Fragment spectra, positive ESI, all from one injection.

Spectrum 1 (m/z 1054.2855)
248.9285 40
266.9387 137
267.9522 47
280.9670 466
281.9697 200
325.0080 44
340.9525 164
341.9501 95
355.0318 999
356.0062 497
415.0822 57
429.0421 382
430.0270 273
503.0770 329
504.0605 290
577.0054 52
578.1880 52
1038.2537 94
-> Likely siloxane background ion. This scan alone may not settle the call. It comes off at 67.4 min.

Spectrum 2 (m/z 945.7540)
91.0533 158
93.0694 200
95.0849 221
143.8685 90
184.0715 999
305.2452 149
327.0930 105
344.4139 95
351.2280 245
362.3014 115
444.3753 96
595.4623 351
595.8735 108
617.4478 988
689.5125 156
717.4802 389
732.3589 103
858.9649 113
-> Fragments with one fitting formula: 95.0849 C7H11+, 93.0694 C7H9+, 91.0533 C7H7+. Commonly read as 91.0533 (benzyl or tropylium), though other structures fit. No formula scored well. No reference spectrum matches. It comes off at 67.6 min.

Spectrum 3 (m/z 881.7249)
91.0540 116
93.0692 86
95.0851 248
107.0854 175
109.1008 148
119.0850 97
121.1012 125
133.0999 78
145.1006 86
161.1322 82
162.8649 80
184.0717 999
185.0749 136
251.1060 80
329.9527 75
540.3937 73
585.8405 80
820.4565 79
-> Fragments with one fitting formula: 145.1006 C11H13+, 133.0999 C10H13+, 119.0850 C9H11+, 109.1008 C8H13+, 107.0854 C8H11+, 95.0851 C7H11+, 93.0692 C7H9+, 91.0540 C7H7+. No formula scored well. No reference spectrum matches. It comes off at 67.7 min.

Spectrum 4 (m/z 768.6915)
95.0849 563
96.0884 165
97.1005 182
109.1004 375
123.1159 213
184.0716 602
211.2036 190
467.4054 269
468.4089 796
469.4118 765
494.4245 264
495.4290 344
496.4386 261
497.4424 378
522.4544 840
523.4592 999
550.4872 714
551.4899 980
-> Fragments with one fitting formula: 123.1159 C9H15+, 109.1004 C8H13+, 97.1005 C7H13+, 95.0849 C7H11+. No formula scored well. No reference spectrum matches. It comes off at 68.0 min.

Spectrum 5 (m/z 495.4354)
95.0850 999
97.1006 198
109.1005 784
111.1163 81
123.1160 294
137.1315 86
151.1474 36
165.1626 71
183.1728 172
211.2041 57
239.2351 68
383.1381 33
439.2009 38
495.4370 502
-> Ion formula probably C31H59O4+. It comes off at 68.0 min.
Peaks: 495.4370 precursor | 239.2351 C16H31O+ | 211.2041 C14H27O+ | 183.1728 C12H23O+ | 165.1626 C12H21+ | 137.1315 C10H17+ | 123.1160 C9H15+ | 111.1163 C8H15+ | 109.1005 C8H13+ | 97.1006 C7H13+ | 95.0850 C7H11+

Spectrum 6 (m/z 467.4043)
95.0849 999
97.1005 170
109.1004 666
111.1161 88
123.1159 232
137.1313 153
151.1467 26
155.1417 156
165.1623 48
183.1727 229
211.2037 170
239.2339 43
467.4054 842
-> Ion formula probably C29H55O4+. It comes off at 68.0 min.
Peaks: 467.4054 precursor | 211.2037 C14H27O+ | 183.1727 C12H23O+ | 165.1623 C12H21+ | 155.1417 C10H19O+ | 137.1313 C10H17+ | 123.1159 C9H15+ | 111.1161 C8H15+ | 109.1004 C8H13+ | 97.1005 C7H13+ | 95.0849 C7H11+

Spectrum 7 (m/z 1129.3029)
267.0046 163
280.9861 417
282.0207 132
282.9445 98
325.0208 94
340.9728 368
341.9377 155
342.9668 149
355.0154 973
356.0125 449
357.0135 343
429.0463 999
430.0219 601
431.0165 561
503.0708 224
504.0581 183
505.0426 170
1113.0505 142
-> Likely siloxane background ion. This scan alone may not settle the call. It comes off at 68.1 min.

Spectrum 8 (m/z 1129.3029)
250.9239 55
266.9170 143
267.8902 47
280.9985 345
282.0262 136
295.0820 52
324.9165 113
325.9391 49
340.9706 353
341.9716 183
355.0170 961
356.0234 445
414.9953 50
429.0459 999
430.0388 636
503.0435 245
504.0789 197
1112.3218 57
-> Likely siloxane background ion. This scan alone may not settle the call. It comes off at 68.1 min.

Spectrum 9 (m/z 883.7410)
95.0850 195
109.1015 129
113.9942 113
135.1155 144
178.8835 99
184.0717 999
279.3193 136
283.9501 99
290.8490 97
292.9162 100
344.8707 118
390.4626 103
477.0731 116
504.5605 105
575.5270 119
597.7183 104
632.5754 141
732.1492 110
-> Fragments with one fitting formula: 135.1155 C10H15+, 95.0850 C7H11+. No formula scored well. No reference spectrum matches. It comes off at 68.2 min.

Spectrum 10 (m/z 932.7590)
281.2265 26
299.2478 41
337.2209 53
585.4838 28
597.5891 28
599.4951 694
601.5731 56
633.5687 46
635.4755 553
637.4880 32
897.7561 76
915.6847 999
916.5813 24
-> The ion is C60H102NO6+. This scan alone may not settle the call. Much of the strong signal is not assigned to this ion. It comes off at 68.2 min.

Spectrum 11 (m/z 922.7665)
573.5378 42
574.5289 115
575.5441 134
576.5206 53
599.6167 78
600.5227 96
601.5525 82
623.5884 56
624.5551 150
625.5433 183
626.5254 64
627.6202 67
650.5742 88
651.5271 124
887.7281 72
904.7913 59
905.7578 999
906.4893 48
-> Ion formula probably C59H102NO6+. The selected precursor is its M+2 isotope peak. It comes off at 68.4 min.

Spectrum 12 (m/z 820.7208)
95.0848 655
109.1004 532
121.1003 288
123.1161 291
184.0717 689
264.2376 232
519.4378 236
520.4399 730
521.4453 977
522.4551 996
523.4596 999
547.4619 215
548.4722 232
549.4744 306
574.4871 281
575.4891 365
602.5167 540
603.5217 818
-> Fragments with one fitting formula: 123.1161 C9H15+, 121.1003 C9H13+, 109.1004 C8H13+, 95.0848 C7H11+. No formula scored well. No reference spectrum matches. It comes off at 68.4 min.

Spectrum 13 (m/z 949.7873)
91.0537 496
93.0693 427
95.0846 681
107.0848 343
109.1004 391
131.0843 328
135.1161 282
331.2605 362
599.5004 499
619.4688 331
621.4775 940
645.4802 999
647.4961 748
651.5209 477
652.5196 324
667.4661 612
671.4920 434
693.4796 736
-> Ion formula probably C60H105N2O6+. This ion alone may not settle the call. It comes off at 68.6 min.
Peaks: 671.4920 C40H67N2O6+ | 667.4661 C40H63N2O6+ | 651.5209 C42H69NO4+• | 645.4802 C38H65N2O6+ | 621.4775 C36H65N2O6+ | 619.4688 C41H63O4+ | 599.5004 C39H67O4+ | 331.2605 C22H35O2+ | 135.1161 C10H15+ | 131.0843 C10H11+ | 109.1004 C8H13+ | 107.0848 C8H11+ | 95.0846 C7H11+ | 93.0693 C7H9+ | 91.0537 C7H7+

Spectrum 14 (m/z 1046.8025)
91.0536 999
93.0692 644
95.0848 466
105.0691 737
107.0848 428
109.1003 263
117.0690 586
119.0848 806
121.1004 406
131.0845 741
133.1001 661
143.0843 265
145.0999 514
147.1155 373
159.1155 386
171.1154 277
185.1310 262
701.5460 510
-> C69H108NO6+; most likely C69H104O6 as [M+NH4]+. No structure assigned. It comes off at 68.6 min.
Peaks: 701.5460 C47H73O4+ | 185.1310 C14H17+ | 171.1154 C13H15+ | 159.1155 C12H15+ | 147.1155 C11H15+ | 145.0999 C11H13+ | 143.0843 C11H11+ | 133.1001 C10H13+ | 131.0845 C10H11+ | 121.1004 C9H13+ | 119.0848 C9H11+ | 117.0690 C9H9+ | 109.1003 C8H13+ | 107.0848 C8H11+ | 105.0691 C8H9+ | 95.0848 C7H11+ | 93.0692 C7H9+ | 91.0536 C7H7+

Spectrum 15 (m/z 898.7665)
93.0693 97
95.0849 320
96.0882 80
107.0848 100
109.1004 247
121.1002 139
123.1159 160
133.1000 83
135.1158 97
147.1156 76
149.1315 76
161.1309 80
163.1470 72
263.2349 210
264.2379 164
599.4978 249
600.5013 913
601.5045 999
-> Ion formula probably C57H102NO6+. Class: Glycerolipids. The selected precursor is its M+2 isotope peak. It comes off at 68.7 min.

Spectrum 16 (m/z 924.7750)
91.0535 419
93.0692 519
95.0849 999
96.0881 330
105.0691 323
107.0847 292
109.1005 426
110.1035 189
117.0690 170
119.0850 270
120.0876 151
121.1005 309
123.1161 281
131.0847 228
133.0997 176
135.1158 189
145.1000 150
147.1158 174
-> Fragments with one fitting formula: 147.1158 C11H15+, 145.1000 C11H13+, 135.1158 C10H15+, 133.0997 C10H13+, 131.0847 C10H11+, 123.1161 C9H15+, 121.1005 C9H13+, 119.0850 C9H11+, 117.0690 C9H9+, 109.1005 C8H13+, 107.0847 C8H11+, 105.0691 C8H9+, 95.0849 C7H11+, 93.0692 C7H9+, 91.0535 C7H7+. Commonly read as 91.0535 (benzyl or tropylium), though other structures fit. No formula scored well. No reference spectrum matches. It comes off at 68.9 min.

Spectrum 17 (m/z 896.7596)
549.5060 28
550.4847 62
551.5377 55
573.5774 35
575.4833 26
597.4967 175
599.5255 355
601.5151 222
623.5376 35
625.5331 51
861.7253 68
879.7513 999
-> Ion formula probably C57H102NO6+. It comes off at 68.9 min.

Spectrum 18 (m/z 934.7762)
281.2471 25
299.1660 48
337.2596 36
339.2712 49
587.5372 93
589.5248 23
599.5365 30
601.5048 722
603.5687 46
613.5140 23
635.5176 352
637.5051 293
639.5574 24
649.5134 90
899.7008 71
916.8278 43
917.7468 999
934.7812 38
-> The ion is C60H104NO6+. Class: Glycerolipids. It comes off at 68.9 min.
Peaks: 934.7812 precursor | 649.5134 C43H69O4+ | 637.5051 C41H67NO4+• | 635.5176 C39H71O6+ | 603.5687 C40H75O3+ | 601.5048 C38H67NO4+• | 587.5372 C39H71O3+

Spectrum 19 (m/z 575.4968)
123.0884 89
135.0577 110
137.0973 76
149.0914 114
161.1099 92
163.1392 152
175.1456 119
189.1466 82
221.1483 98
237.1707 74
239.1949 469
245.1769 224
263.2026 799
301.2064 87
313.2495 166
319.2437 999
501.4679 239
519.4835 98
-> The ion is C37H67O4+. This scan alone may not settle the call. It comes off at 69.0 min.

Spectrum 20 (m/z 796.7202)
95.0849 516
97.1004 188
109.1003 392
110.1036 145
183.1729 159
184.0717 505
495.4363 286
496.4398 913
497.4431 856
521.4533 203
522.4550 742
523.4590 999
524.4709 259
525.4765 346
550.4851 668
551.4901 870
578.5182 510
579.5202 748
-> Fragments with one fitting formula: 109.1003 C8H13+, 97.1004 C7H13+, 95.0849 C7H11+. No formula scored well. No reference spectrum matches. It comes off at 69.0 min.

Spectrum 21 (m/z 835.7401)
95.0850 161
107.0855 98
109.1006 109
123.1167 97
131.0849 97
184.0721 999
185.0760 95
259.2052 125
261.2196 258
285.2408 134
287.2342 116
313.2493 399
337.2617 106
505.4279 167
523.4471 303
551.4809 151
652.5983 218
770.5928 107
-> Fragments with one fitting formula: 131.0849 C10H11+, 123.1167 C9H15+, 109.1006 C8H13+, 107.0855 C8H11+, 95.0850 C7H11+. No formula scored well. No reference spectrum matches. It comes off at 69.0 min.

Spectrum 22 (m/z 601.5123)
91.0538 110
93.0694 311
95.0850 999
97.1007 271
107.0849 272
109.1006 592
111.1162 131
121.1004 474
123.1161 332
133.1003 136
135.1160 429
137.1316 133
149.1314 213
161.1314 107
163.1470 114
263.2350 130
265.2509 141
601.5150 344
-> C39H69O4+; most likely C39H70O5 as [M+H-H2O]+. No structure assigned. It comes off at 69.0 min.
Peaks: 601.5150 precursor | 265.2509 C18H33O+ | 263.2350 C18H31O+ | 163.1470 C12H19+ | 161.1314 C12H17+ | 149.1314 C11H17+ | 137.1316 C10H17+ | 135.1160 C10H15+ | 133.1003 C10H13+ | 123.1161 C9H15+ | 121.1004 C9H13+ | 111.1162 C8H15+ | 109.1006 C8H13+ | 107.0849 C8H11+ | 97.1007 C7H13+ | 95.0850 C7H11+ | 93.0694 C7H9+ | 91.0538 C7H7+

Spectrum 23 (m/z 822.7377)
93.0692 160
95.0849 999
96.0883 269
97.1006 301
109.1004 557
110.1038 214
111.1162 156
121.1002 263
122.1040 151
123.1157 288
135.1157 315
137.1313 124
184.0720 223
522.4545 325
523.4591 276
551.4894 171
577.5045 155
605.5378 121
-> Ion formula probably C51H98NO6+. It comes off at 69.1 min.

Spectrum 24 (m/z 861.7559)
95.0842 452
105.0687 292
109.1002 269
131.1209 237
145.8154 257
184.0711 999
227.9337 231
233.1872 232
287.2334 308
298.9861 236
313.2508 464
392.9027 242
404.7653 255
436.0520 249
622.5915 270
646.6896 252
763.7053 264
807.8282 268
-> Fragments with one fitting formula: 109.1002 C8H13+, 105.0687 C8H9+, 95.0842 C7H11+. No formula scored well. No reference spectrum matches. It comes off at 69.2 min.

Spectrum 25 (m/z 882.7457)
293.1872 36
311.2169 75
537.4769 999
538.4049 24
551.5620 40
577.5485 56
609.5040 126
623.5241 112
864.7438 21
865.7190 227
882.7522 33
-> The ion is C56H100NO6+. It comes off at 69.2 min.

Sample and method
Organism or sample type: Mus musculus
Material: lung
Method: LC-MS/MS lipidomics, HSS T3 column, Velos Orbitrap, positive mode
Strain: C57BL/6J
Dataset: Lipidomics reveals dramatic lipid compositional changes in the maturing postnatal lung
Tags: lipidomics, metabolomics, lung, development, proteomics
